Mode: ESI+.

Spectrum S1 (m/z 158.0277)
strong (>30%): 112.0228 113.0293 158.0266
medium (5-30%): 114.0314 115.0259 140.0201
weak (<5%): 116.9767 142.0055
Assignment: Likely Cc1ncsc1CC(=O)O (C6H7NO2S, [M+H]+). (p = 0.74). Eluted at 0.6 min.
Annotated peaks: m/z 112.0228 C5H6NS+ (CH2O2 lost); m/z 158.0266 C6H8NO2S+ precursor
Structure candidates for C6H7NO2S [M+H]+, most likely first: Cc1ncsc1CC(=O)O 0.74; other 0.26

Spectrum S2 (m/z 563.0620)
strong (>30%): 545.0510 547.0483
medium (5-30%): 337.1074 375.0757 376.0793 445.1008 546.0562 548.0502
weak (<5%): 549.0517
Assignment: Candidate ion formulas, none certain: C26H21ClKN2O8+ 0.39; C20H20FN2O14S+ 0.23. Losses from the precursor: H2O to 545.0510. Eluted at 2.3 min.

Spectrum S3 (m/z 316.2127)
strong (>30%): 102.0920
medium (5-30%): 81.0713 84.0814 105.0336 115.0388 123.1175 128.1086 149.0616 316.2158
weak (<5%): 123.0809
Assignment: C16H30NO5+; most likely C16H29NO5 as [M+H]+. No structure assigned. (p = 0.89). Eluted at 2.3 min.
Annotated peaks: m/z 81.0713 C6H9+; m/z 84.0814 C5H10N+; m/z 102.0920 C5H12NO+; m/z 105.0336 C7H5O+; m/z 115.0388 C5H7O3+; m/z 123.1175 C9H15+ (C7H15NO5 lost); m/z 128.1086 C7H14NO+ (C9H16O4 lost); m/z 316.2158 C16H30NO5+ precursor
Structure candidates for C16H29NO5 [M+H]+, most likely first: COC(=O)CCC(=O)OCCN1C(C)(C)CC(O)CC1(C)C 0.21; COC(=O)CCC(=O)OC1CC(C)(C)N(CCO)C(C)(C)C1 (in silico) 0.06; other 0.73

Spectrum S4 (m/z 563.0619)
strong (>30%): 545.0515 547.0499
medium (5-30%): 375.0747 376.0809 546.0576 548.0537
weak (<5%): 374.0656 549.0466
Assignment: Candidate ion formulas, none certain: C19H19N2O18+ 0.30. Losses from the precursor: H2O to 545.0515. Eluted at 2.3 min.

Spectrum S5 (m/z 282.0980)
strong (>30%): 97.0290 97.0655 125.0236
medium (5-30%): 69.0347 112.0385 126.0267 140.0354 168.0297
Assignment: Best ion formula, uncertain: C13H16NO6+. (p = 0.51). Eluted at 2.7 min.
Annotated peaks: m/z 69.0347 C4H5O+; m/z 97.0290 C5H5O2+ (C8H11NO4 lost); m/z 97.0655 C6H9O+ (C7H7NO5 lost); m/z 112.0385 C5H6NO2+ (C8H10O4 lost); m/z 125.0236 C6H5O3+ (C7H11NO3 lost); m/z 140.0354 C6H6NO3+ (C7H10O3 lost); m/z 168.0297 C7H6NO4+ (C6H10O2 lost)

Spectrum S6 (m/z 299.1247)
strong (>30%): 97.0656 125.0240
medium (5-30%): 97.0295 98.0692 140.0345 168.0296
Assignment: Candidate ion formulas, none certain: C13H19N2O6+ 0.15. By mass alone: 140.0345 C6H6NO3+, 97.0295 C5H5O2+. Eluted at 2.7 min.

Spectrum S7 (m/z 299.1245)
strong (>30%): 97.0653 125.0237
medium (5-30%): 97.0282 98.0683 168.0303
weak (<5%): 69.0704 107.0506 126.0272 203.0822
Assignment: Candidate ion formulas, none certain: C13H19N2O6+ 0.26. Eluted at 2.7 min.

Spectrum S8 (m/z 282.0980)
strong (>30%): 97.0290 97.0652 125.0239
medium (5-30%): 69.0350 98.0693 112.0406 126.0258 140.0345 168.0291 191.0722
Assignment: Best ion formula, uncertain: C13H16NO6+. (p = 0.51). Eluted at 2.7 min.
Annotated peaks: m/z 69.0350 C4H5O+; m/z 97.0290 C5H5O2+ (C8H11NO4 lost); m/z 97.0652 C6H9O+ (C7H7NO5 lost); m/z 112.0406 C5H6NO2+ (C8H10O4 lost); m/z 125.0239 C6H5O3+ (C7H11NO3 lost); m/z 140.0345 C6H6NO3+ (C7H10O3 lost); m/z 168.0291 C7H6NO4+ (C6H10O2 lost); m/z 191.0722 C11H11O3+ (C2H5NO3 lost)

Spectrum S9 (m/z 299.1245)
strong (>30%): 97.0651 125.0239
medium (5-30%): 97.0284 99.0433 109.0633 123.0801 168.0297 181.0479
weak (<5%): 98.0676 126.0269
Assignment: Candidate ion formulas, none certain: C13H19N2O6+ 0.22. Eluted at 2.8 min.

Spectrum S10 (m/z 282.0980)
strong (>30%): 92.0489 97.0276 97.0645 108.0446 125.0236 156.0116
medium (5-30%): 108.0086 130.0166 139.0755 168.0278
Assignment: Candidate ion formulas, none certain: C13H16NO6+ 0.77. If right, neutral C13H15NO6, [M+H]+. Assuming C13H16NO6+: main product ions: 139.0755 C8H11O2+, 125.0236 C6H5O3+, 108.0446 C6H6NO+, 97.0645 C6H9O+, 97.0276 C5H5O2+, 92.0489 C6H6N+. Eluted at 2.8 min.

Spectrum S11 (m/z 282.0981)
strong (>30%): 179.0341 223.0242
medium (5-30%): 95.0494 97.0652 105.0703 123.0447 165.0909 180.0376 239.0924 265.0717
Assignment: Best ion formula, uncertain: C13H16NO6+. (p = 0.64). Eluted at 2.9 min.
Annotated peaks: m/z 95.0494 C6H7O+ (C7H9NO5 lost); m/z 97.0652 C6H9O+ (C7H7NO5 lost); m/z 105.0703 C8H9+ (C5H7NO6 lost); m/z 165.0909 C10H13O2+ (C3H3NO4 lost); m/z 179.0341 C9H7O4+ (C4H9NO2 lost); m/z 223.0242 C10H7O6+ (C3H9N lost); m/z 239.0924 C12H15O5+ (HNCO lost); m/z 265.0717 C13H13O6+ (NH3 lost)

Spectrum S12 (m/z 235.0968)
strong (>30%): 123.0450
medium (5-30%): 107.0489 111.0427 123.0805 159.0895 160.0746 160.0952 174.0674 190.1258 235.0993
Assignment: C13H15O4+; most likely C13H14O4 as [M+H]+. No structure assigned. (p = 0.77). Eluted at 2.9 min.
Annotated peaks: m/z 107.0489 C7H7O+ (C6H8O3 lost); m/z 235.0993 C13H15O4+ precursor

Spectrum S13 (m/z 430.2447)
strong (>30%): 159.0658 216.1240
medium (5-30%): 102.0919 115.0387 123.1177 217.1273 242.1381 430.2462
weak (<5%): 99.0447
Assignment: Likely COC(=O)CCC(=O)OCCN1C(C)(C)CC(OC(=O)CCC(=O)OC)CC1(C)C (C21H35NO8, [M+H]+). Class: Carboxylic acids and derivatives. (p = 0.78). Eluted at 3.0 min.
Annotated peaks: m/z 99.0447 C5H7O2+; m/z 102.0919 C5H12NO+; m/z 115.0387 C5H7O3+ from *C(=O)CCC(=O)OC; m/z 123.1177 C9H15+; m/z 159.0658 C7H11O4+ from *CCOC(=O)CCC(=O)OC; m/z 216.1240 C10H18NO4+; m/z 242.1381 C12H20NO4+ (C9H16O4 lost); m/z 430.2462 C21H36NO8+ precursor
Structure candidates for C21H35NO8 [M+H]+, most likely first: COC(=O)CCC(=O)OCCN1C(C)(C)CC(OC(=O)CCC(=O)OC)CC1(C)C 0.78; other 0.22

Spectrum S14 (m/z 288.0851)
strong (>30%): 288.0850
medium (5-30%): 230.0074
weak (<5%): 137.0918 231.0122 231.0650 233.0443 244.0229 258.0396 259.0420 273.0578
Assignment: Best ion formula, uncertain: C15H14NO5+. This scan alone may not settle the call. (p = 0.67). Eluted at 3.3 min.
Annotated peaks: m/z 231.0650 C13H11O4+ (C2H3NO lost); m/z 233.0443 C12H9O5+ (C3H5N lost); m/z 258.0396 C13H8NO5+ (C2H6 lost); m/z 288.0850 C15H14NO5+ precursor

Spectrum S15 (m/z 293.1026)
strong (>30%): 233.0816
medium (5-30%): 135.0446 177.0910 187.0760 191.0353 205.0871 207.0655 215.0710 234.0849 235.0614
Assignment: Tentatively LL-Z1640-6, COc1cc(O)c2c(=O)oc(CC(O)CC(C)=O)cc2c1 or a related isomer (C15H16O6, [M+H]+). (p = 0.50). Eluted at 3.6 min.
Annotated peaks: m/z 135.0446 C8H7O2+ (C7H10O4 lost); m/z 177.0910 C11H13O2+ (C4H4O4 lost); m/z 187.0760 C12H11O2+ (C3H6O4 lost); m/z 191.0353 C10H7O4+ (C5H10O2 lost); m/z 205.0871 C12H13O3+ (C3H4O3 lost); m/z 207.0655 C11H11O4+ (C4H6O2 lost); m/z 215.0710 C13H11O3+ (C2H6O3 lost); m/z 233.0816 C13H13O4+ (C2H4O2 lost); m/z 235.0614 C12H11O5+ (C3H6O lost)
Structure candidates for C15H16O6 [M+H]+, most likely first: LL-Z1640-6, COc1cc(O)c2c(=O)oc(CC(O)CC(C)=O)cc2c1 0.33; Lunatinin C/D, CC(=O)CC(O)Cc1cc2cc(O)c(C)c(O)c2c(=O)o1 0.10; other 0.57

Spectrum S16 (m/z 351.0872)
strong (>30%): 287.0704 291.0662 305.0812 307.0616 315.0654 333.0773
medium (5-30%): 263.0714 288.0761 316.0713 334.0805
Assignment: Best ion formula, uncertain: C20H15O6+. This scan alone may not settle the call. (p = 0.89). Eluted at 3.7 min.
Annotated peaks: m/z 263.0714 C17H11O3+ (C3H4O3 lost); m/z 287.0704 C19H11O3+ (CH2O2 + H2O lost); m/z 291.0662 C18H11O4+ (C2H4O2 lost); m/z 305.0812 C19H13O4+ (CH2O2 lost); m/z 307.0616 C18H11O5+ (C2H4O lost); m/z 315.0654 C20H11O4+ (2 H2O lost); m/z 333.0773 C20H13O5+ (H2O lost)

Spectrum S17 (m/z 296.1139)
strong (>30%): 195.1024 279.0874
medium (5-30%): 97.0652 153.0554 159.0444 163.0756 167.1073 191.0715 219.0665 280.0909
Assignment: C14H18NO6+; most likely C14H14O6 as [M+NH4]+. No structure assigned. (p = 0.82). Eluted at 3.8 min.
Annotated peaks: m/z 97.0652 C6H9O+ (C8H9NO5 lost); m/z 153.0554 C8H9O3+ (C6H9NO3 lost); m/z 159.0444 C10H7O2+ (C4H11NO4 lost); m/z 163.0756 C10H11O2+ (C4H7NO4 lost); m/z 167.1073 C10H15O2+ (C4H3NO4 lost); m/z 191.0715 C11H11O3+ (C3H7NO3 lost); m/z 195.1024 C11H15O3+ (C3H3NO3 lost); m/z 219.0665 C12H11O4+ (C2H7NO2 lost); m/z 279.0874 C14H15O6+ (NH3 lost)

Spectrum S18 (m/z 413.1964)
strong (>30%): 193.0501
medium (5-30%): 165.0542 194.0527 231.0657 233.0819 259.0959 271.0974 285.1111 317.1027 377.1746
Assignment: Best ion formula, uncertain: C22H30NaO6+. This scan alone may not settle the call. (p = 0.56). Eluted at 4.0 min.
Annotated peaks: m/z 165.0542 C9H9O3+; m/z 193.0501 C10H9O4+; m/z 231.0657 C13H11O4+ (C9H19NaO2 lost); m/z 233.0819 C13H13O4+ (C9H17NaO2 lost); m/z 271.0974 C16H15O4+ (C6H15NaO2 lost)

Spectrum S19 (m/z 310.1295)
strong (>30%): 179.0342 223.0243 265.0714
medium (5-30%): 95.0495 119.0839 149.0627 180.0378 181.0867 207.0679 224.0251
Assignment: C15H20NO6+; most likely C15H16O6 as [M+NH4]+. No structure assigned. (p = 0.89). Eluted at 4.1 min.
Annotated peaks: m/z 95.0495 C6H7O+; m/z 179.0342 C9H7O4+ (C6H13NO2 lost); m/z 181.0867 C10H13O3+ (C5H7NO3 lost); m/z 223.0243 C10H7O6+ (C5H13N lost); m/z 265.0714 C13H13O6+ (C2H7N lost)

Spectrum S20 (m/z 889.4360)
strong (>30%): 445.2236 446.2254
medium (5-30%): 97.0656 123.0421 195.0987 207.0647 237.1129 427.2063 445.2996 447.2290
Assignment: Best ion formula, uncertain: C52H57N8O6+. (p = 0.58). Eluted at 4.3 min.
Annotated peaks: m/z 97.0656 C6H9O+

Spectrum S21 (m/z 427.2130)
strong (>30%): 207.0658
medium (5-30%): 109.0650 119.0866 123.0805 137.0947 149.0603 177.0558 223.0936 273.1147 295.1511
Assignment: Best ion formula, uncertain: C25H31O6+. (p = 0.57). Eluted at 4.3 min.
Annotated peaks: m/z 109.0650 C7H9O+; m/z 119.0866 C9H11+; m/z 149.0603 C9H9O2+; m/z 177.0558 C10H9O3+; m/z 207.0658 C11H11O4+; m/z 273.1147 C16H17O4+ (C9H14O2 lost); m/z 295.1511 C23H19+ (C2H12O6 lost)

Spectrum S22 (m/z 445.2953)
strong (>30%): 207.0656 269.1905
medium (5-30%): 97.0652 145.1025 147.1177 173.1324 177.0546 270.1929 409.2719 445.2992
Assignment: Best ion formula, uncertain: C27H41O5+. (p = 0.62). Eluted at 4.3 min.
Annotated peaks: m/z 97.0652 C6H9O+; m/z 145.1025 C11H13+; m/z 147.1177 C11H15+; m/z 173.1324 C13H17+; m/z 177.0546 C10H9O3+; m/z 207.0656 C11H11O4+; m/z 269.1905 C19H25O+ (C8H16O4 lost); m/z 409.2719 C27H37O3+ (2 H2O lost); m/z 445.2992 C27H41O5+ precursor

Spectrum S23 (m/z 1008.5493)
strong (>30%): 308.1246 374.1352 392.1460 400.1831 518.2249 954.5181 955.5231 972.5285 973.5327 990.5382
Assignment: Tentatively Mulundocandin, CCC(C)CCCCCCCCCCC(=O)NC1CC(O)C(O)NC(=O)C2C(O)C(C)CN2C(=O)C(CO)NC(=O)C(C(O)C(O)c2ccc(O)cc2)NC(=O)C2CC(O)CN2C(=O)C(C(C)O)NC1=O or a related isomer (C48H77N7O16, [M+H]+). Class: Carboxylic acids and derivatives. (p = 0.52). Eluted at 4.5 min.
Annotated peaks: m/z 954.5181 C48H72N7O13+ (3 H2O lost); m/z 955.5231 C45H75N6O16+ (C3H3N lost); m/z 972.5285 C48H74N7O14+ (2 H2O lost); m/z 990.5382 C48H76N7O15+ (H2O lost)
Structure candidates for C48H77N7O16 [M+H]+, most likely first: Mulundocandin, CCC(C)CCCCCCCCCCC(=O)NC1CC(O)C(O)NC(=O)C2C(O)C(C)CN2C(=O)C(CO)NC(=O)C(C(O)C(O)c2ccc(O)cc2)NC(=O)C2CC(O)CN2C(=O)C(C(C)O)NC1=O 0.41; CCCCCCCCCC(C(=O)NC1CC(O)C(O)NC(=O)C2C(O)C(C)CN2C(=O)C(CO)NC(=O)C(C(O)C(O)c2ccc(O)cc2)NC(=O)C2CC(O)CN2C(=O)C(C(C)O)NC1=O)C(C)CC 0.05; other 0.54

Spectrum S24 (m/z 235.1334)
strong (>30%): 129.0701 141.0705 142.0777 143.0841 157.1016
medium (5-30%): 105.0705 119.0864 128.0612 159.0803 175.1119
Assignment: C14H19O3+; most likely C14H18O3 as [M+H]+. No structure assigned. Class: Pyrans. (p = 0.80). Eluted at 4.6 min.
Annotated peaks: m/z 105.0705 C8H9+ (C6H10O3 lost); m/z 119.0864 C9H11+ (C5H8O3 lost); m/z 129.0701 C10H9+ (C4H10O3 lost); m/z 141.0705 C11H9+ (C3H10O3 lost); m/z 157.1016 C12H13+ (C2H6O3 lost); m/z 159.0803 C11H11O+ (C3H8O2 lost); m/z 175.1119 C12H15O+ (C2H4O2 lost)
Structure candidates for C14H18O3 [M+H]+, most likely first: CC=C(C)C=C(C)c1oc(=O)cc(OC)c1C 0.23; Phomenin B, CC=C(C)C=C(C)c1cc(OC)c(C)c(=O)o1 0.10; other 0.67

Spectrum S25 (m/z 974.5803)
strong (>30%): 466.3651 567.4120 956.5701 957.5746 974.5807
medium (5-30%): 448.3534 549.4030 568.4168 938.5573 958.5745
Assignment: Losses from the precursor: H2O to 956.5701, 2 H2O to 938.5573. Eluted at 4.9 min.

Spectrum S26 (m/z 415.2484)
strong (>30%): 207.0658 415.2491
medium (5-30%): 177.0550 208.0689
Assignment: C25H35O5+; most likely C25H34O5 as [M+H]+. No structure assigned. (p = 0.83). Eluted at 5.0 min.
Annotated peaks: m/z 177.0550 C10H9O3+; m/z 207.0658 C11H11O4+; m/z 415.2491 C25H35O5+ precursor
Structure candidates for C25H34O5 [M+H]+, most likely first: 17S-dihydroaustalide K, COc1c2c(c(C)c3c1C(=O)OC3)OC1(C)CCC3C(C)(C)C(O)CCC3(C)C1C2 0.41; other 0.59

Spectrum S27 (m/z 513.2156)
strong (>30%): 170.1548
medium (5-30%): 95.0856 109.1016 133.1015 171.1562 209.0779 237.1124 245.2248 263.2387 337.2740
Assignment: The ion is C28H33O9+. This scan alone may not settle the call. Eluted at 5.1 min.

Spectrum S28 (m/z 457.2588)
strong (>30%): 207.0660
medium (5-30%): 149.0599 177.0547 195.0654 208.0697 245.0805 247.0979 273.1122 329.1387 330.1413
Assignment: Best ion formula, uncertain: C27H37O6+. (p = 0.61). Eluted at 5.1 min.
Annotated peaks: m/z 149.0599 C9H9O2+; m/z 177.0547 C10H9O3+; m/z 195.0654 C10H11O4+; m/z 207.0660 C11H11O4+; m/z 245.0805 C14H13O4+; m/z 247.0979 C14H15O4+; m/z 273.1122 C16H17O4+ (C11H20O2 lost); m/z 329.1387 C19H21O5+ (C8H16O lost)

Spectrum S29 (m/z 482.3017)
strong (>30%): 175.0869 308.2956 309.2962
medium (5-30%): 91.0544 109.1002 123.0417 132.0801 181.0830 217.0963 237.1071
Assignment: Best ion formula, uncertain: C23H40N5O6+. This scan alone may not settle the call. (p = 0.61). Eluted at 5.1 min.
Annotated peaks: m/z 91.0544 C7H7+; m/z 109.1002 C8H13+; m/z 132.0801 C9H10N+; m/z 175.0869 C10H11N2O+; m/z 181.0830 C5H13N2O5+; m/z 308.2956 C20H38NO+ (C3H2N4O5 lost)

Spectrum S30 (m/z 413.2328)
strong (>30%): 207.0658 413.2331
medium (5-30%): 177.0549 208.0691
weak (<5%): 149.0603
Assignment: C25H33O5+; most likely C25H32O5 as [M+H]+. No structure assigned. (p = 0.71). Eluted at 5.2 min.
Annotated peaks: m/z 149.0603 C9H9O2+; m/z 177.0549 C10H9O3+; m/z 207.0658 C11H11O4+; m/z 413.2331 C25H33O5+ precursor
Structure candidates for C25H32O5 [M+H]+, most likely first: Austalide K, COc1c2c(c(C)c3c1C(=O)OC3)OC1(C)CCC3C(C)(C)C(=O)CCC3(C)C1C2 0.39; other 0.61

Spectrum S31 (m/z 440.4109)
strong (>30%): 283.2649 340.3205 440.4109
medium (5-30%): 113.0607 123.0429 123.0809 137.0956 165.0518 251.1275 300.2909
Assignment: Best ion formula, uncertain: C27H54NO3+. This scan alone may not settle the call. (p = 0.80). Eluted at 5.3 min.
Annotated peaks: m/z 113.0607 C6H9O2+; m/z 137.0956 C9H13O+; m/z 283.2649 C18H35O2+ (C9H19NO lost); m/z 300.2909 C18H38NO2+ (C9H16O lost); m/z 340.3205 C21H42NO2+ (C6H12O lost); m/z 440.4109 C27H54NO3+ precursor

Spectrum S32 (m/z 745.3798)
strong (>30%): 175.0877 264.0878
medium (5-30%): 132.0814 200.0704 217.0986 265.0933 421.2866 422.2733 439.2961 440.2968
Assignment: By mass alone: 132.0814 C9H10N+. Eluted at 5.3 min.

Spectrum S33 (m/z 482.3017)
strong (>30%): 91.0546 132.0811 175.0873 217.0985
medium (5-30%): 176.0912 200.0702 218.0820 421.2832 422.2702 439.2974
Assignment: Candidate ion formulas, none certain: C28H40N3O4+ 0.13. Losses from the precursor: HNCO to 439.2974. By mass alone: 132.0811 C9H10N+, 91.0546 C7H7+. Commonly read as 91.0546 (benzyl or tropylium), though other structures fit. Eluted at 5.3 min.

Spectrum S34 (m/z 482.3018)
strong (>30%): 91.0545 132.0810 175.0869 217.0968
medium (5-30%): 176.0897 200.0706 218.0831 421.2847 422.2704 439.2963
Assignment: Candidate ion formulas, none certain: C28H40N3O4+ 0.72. If right, neutral C28H39N3O4, [M+H]+. Assuming C28H40N3O4+: fragment formulas: 439.2963 C27H39N2O3+, 422.2704 C27H36NO3+, 421.2847 C27H37N2O2+, 218.0831 C12H12NO3+, 217.0968 C12H13N2O2+, 200.0706 C12H10NO2+, 175.0869 C10H11N2O+, 132.0810 C9H10N+, 91.0545 C7H7+. Eluted at 5.3 min.

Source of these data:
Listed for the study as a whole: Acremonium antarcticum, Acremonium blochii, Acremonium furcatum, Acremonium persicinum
Acquired on: impact HD
Preparation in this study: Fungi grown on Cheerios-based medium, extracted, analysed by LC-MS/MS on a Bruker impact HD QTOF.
Sample: method: LC-MS/MS, Bruker impact HD; medium: Cheerios-based medium
Study: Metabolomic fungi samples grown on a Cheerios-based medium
Tags: Metabolomic, fungi, Microbes, Cheerios
